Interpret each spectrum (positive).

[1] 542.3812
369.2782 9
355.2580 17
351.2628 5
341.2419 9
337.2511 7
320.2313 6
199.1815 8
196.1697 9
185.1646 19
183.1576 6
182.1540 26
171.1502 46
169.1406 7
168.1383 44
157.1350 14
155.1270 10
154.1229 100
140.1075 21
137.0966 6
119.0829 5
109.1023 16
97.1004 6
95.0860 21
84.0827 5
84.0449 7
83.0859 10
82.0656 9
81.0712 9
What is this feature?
By mass alone: 157.1350 C8H17N2O+, 109.1023 C8H13+, 97.1004 C7H13+, 95.0860 C7H11+, 84.0449 C4H6NO+, 83.0859 C6H11+, 82.0656 C5H8N+, 81.0712 C6H9+. Tentative formulas, best first: C28H52N3O7+ (96% of fragment height). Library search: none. Retention time: 2.8 min.

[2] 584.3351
584.3332 3 C30H51NO8P+ precursor
566.3218 14 C30H49NO7P+
196.1672 4
185.0775 4
184.0737 100 C5H15NO4P+
182.1550 5 C11H20NO+
166.0655 5 C12H8N+
154.1243 7 C9H16NO+
124.9995 31 C2H6O4P+
104.1070 31 C5H14NO+
98.9841 7 H4O4P+
91.0538 4
86.0963 47 C5H12N+
79.0548 6 C6H7+
Identity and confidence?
Tentatively the lipid LPC 22:6;O (C30H50NO8P, [M+H]+). Retention time: 3.3 min.

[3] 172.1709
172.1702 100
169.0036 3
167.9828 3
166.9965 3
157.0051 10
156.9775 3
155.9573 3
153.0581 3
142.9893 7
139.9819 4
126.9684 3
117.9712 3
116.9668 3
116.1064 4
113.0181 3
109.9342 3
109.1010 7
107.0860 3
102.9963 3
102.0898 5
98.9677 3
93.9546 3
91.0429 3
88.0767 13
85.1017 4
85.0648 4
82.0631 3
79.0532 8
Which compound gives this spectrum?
Best ion formula, uncertain: C10H22NO+. Retention time: 3.3 min.

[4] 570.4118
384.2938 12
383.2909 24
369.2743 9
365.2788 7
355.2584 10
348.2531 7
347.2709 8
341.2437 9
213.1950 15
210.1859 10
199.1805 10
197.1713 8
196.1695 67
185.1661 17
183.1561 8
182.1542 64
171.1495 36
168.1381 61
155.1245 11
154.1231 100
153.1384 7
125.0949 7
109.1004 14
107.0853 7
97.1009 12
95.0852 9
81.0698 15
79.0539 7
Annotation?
By mass alone: 97.1009 C7H13+. Formula: undetermined. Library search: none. Retention time: 2.9 min.

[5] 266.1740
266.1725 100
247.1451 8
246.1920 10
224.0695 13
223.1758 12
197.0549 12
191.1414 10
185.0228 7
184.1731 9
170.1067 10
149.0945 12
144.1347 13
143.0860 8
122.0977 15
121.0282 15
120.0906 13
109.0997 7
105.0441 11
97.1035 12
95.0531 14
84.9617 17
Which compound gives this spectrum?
Ion formula C13H25NNaO3+; adduct and structure open. Another ion of the same compound would help confirm this. Retention time: 2.8 min.

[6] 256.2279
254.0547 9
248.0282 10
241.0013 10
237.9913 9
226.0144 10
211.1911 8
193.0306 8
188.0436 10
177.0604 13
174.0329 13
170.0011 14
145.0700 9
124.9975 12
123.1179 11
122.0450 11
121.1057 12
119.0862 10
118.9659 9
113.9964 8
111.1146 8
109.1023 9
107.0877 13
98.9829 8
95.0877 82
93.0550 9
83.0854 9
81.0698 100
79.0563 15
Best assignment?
Ion formula C15H30NO2+; adduct and structure open. Some main peaks are unassigned, so the spectrum may be mixed. Retention time: 3.4 min.

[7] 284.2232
266.2095 35 C16H28NO2+
249.1836 30 C16H25O2+
226.1268 15
213.1651 14 C16H21+
186.2170 12
154.0815 13
149.0958 28 C10H13O+
147.1194 17
145.0987 19
133.1012 19 C10H13+
131.0832 13
123.1168 20 C9H15+
121.1015 30 C9H13+
119.0832 35
109.0651 15 C7H9O+
105.0680 31
105.0432 12
97.0653 23 C6H9O+
95.0851 36 C7H11+
95.0497 16 C6H7O+
93.0698 100 C7H9+
91.0546 90 C7H7+
85.0631 12
84.0540 11
83.0862 15 C6H11+
81.0703 58 C6H9+
80.0490 20 C5H6N+
79.0532 28 C6H7+
What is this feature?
Best ion formula, uncertain: C16H30NO3+. Retention time: 3.2 min.

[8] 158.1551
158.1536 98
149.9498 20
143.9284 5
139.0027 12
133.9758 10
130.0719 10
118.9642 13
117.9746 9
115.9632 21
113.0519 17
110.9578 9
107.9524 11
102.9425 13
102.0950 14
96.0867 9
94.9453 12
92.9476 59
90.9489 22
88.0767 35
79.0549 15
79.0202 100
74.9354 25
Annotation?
C9H20NO+; most likely C9H19NO as [M+H]+. No structure assigned. Some main peaks are unassigned, so the spectrum may be mixed. Retention time: 3.1 min.

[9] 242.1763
227.1710 10
226.1798 100
224.1670 11 C13H22NO2+
208.1763 9
198.1852 9 C12H24NO+
180.1782 76
171.1167 15 C13H15+
163.1501 21
154.1233 9 C9H16NO+
129.0656 11
129.0522 9
123.0812 9 C8H11O+
122.0956 9 C8H12N+
121.1025 25 C9H13+
115.0936 9
107.0847 17 C8H11+
105.0709 32 C8H9+
97.1019 22 C7H13+
96.0865 14
95.0848 64 C7H11+
93.0726 17
91.0551 15 C7H7+
86.0969 12 C5H12N+
86.0602 14 C4H8NO+
84.9571 13
83.0867 53 C6H11+
81.0681 29
79.0543 28 C6H7+
What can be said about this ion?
Best ion formula, uncertain: C13H24NO3+. Retention time: 2.8 min.

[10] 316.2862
219.1682 10
213.0800 10
211.0298 10
204.1089 12
169.0981 14
161.1387 20
159.1192 10
147.1123 9
143.0838 13
141.0700 14
135.0796 12 C9H11O+
133.0837 10
131.0824 29
123.0508 12
121.1013 14 C9H13+
117.0694 25 C9H9+
109.1021 24 C8H13+
107.0876 13
97.1026 9 C7H13+
95.0863 100 C7H11+
95.0497 15 C6H7O+
93.0684 46
86.0965 16 C5H12N+
83.0860 15 C6H11+
83.0511 23
81.0701 93 C6H9+
80.0534 13
79.0530 15 C6H7+
What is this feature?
Best ion formula, uncertain: C18H38NO3+. Retention time: 3.3 min.

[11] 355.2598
353.2810 14
353.1951 10
337.2494 16 C19H33N2O3+
243.0874 15
200.0794 12
199.1830 17
196.1709 36 C12H22NO+
182.1532 100 C11H20NO+
171.1491 42 C9H19N2O+
169.1405 12
168.1379 50 C10H18NO+
154.1232 50 C9H16NO+
145.1053 10
137.0952 16 C9H13O+
126.1271 11 C8H16N+
125.0964 13 C8H13O+
121.1025 10 C9H13+
119.0886 14
109.0999 28 C8H13+
107.0836 11
105.0704 10 C8H9+
95.0849 39 C7H11+
92.0487 15 C6H6N+
91.0527 22
83.0843 13 C6H11+
81.0701 54 C6H9+
80.0502 10 C5H6N+
79.0553 26 C6H7+
Identity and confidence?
Best ion formula, uncertain: C19H35N2O4+. Retention time: 2.8 min.

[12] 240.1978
240.1964 36 C14H26NO2+ precursor
223.1738 19
212.2085 15
203.1370 15
194.1891 23 C13H24N+
177.1665 15
161.1224 16
157.1111 19
135.1180 23 C10H15+
125.0982 16
124.1102 14
121.0987 22
114.0958 22
109.1005 24 C8H13+
105.0495 22
105.0342 51 C7H5O+
100.1119 16 C6H14N+
97.1015 24 C7H13+
97.0691 18
95.0862 37 C7H11+
94.0161 17
93.0702 89 C7H9+
91.0551 50 C7H7+
84.0899 16
83.0850 100 C6H11+
82.0699 20
81.0724 28
79.0539 60 C6H7+
Which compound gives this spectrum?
Best ion formula, uncertain: C14H26NO2+. Retention time: 3.0 min.

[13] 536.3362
519.3320 4
518.3255 13 C26H49NO7P+
185.0770 3
184.0741 100 C5H15NO4P+
182.1533 4
154.1199 5
125.0003 48 C2H6O4P+
104.1068 31 C5H14NO+
98.9835 8 H4O4P+
95.0847 4
93.0681 5
86.0966 56 C5H12N+
79.0555 6 C6H7+
Which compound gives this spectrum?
C26H51NO8P+; most likely C26H50NO8P as [M+H]+. No structure assigned. Class: Glycerophospholipids. Retention time: 3.1 min.

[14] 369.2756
369.2770 16 C20H37N2O4+ precursor
352.2520 6 C20H34NO4+
351.2645 5 C20H35N2O3+
334.2418 8
200.1669 5
199.1811 26 C11H23N2O+
196.1722 11
185.1685 5
183.1552 6
182.1558 100 C11H20NO+
171.1496 18 C9H19N2O+
168.1405 24
154.1225 48 C9H16NO+
136.1146 6
135.1164 4 C10H15+
125.0977 5 C8H13O+
123.1160 5 C9H15+
119.0860 9 C9H11+
109.1007 7 C8H13+
105.0708 6 C8H9+
97.1010 17 C7H13+
95.0853 19 C7H11+
93.0714 9 C7H9+
91.0547 10 C7H7+
83.0847 4 C6H11+
83.0482 5 C5H7O+
81.0706 20 C6H9+
79.0546 17 C6H7+
What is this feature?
Best ion formula, uncertain: C20H37N2O4+. This scan alone may not settle the call. Retention time: 2.7 min.
Possible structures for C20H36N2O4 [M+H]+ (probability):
- NCC1(CC(=O)OCCOC(=O)CC2(CN)CCCCC2)CCCCC1: 0.24
- other: 0.76

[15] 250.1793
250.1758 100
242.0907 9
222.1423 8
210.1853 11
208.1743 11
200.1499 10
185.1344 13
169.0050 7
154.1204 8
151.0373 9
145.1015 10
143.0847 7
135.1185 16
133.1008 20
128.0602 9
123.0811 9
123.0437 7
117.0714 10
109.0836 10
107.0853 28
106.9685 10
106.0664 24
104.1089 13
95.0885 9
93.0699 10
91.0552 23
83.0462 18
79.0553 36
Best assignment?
By mass alone: 145.1015 C11H13+, 93.0699 C7H9+, 91.0552 C7H7+, 79.0553 C6H7+. Possible markers: 91.0552 (benzyl or tropylium). Tentative formulas, best first: C15H24NO2+ (65% of fragment height). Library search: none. Retention time: 3.1 min.

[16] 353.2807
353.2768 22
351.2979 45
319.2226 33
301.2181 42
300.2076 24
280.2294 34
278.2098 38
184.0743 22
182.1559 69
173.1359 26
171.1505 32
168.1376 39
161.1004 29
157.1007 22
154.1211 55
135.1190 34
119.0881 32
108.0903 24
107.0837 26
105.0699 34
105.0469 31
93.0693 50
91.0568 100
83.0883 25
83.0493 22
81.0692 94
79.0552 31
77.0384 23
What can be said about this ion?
By mass alone: 79.0552 C6H7+. Formula: undetermined. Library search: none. Retention time: 3.0 min.

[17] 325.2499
325.2480 16 C18H33N2O3+ precursor
292.2068 27
290.2101 18 C18H28NO2+
273.1846 45
240.1035 21
227.1774 17 C12H23N2O2+
159.1172 22 C12H15+
155.0876 17
154.1216 74 C9H16NO+
145.1031 41
143.0853 23 C11H11+
135.1208 27
133.1036 22
126.0635 18
123.1162 34 C9H15+
119.0850 32 C9H11+
108.0449 40 C6H6NO+
107.0758 19
105.0712 38 C8H9+
105.0444 20 C6H5N2+
95.0866 73 C7H11+
95.0490 18 C6H7O+
93.0699 72 C7H9+
92.0499 15 C6H6N+
91.0546 67 C7H7+
84.0804 18 C5H10N+
81.0691 100 C6H9+
79.0548 84 C6H7+
Annotation?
Best ion formula, uncertain: C18H33N2O3+. Retention time: 2.8 min.

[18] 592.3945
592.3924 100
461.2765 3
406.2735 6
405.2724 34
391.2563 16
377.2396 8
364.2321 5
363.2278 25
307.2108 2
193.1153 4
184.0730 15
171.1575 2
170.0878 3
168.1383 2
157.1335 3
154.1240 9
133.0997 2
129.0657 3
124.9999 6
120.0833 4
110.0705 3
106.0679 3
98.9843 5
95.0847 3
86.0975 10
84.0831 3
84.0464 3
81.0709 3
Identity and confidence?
By mass alone: 154.1240 C9H16NO+, 86.0975 C5H12N+, 81.0709 C6H9+. Formula: undetermined. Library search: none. Retention time: 3.0 min.

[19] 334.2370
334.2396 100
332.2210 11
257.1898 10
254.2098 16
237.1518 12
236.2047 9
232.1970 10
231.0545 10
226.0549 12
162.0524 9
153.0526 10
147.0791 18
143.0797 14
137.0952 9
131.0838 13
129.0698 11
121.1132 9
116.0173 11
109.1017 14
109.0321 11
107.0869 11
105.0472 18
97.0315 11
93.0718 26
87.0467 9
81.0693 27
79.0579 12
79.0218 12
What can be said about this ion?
Best ion formula, uncertain: C20H32NO3+. This scan alone may not settle the call. Retention time: 3.2 min.

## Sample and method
Organism: Mus musculus
Instrument: maXis
Material: footpad tissue
Title: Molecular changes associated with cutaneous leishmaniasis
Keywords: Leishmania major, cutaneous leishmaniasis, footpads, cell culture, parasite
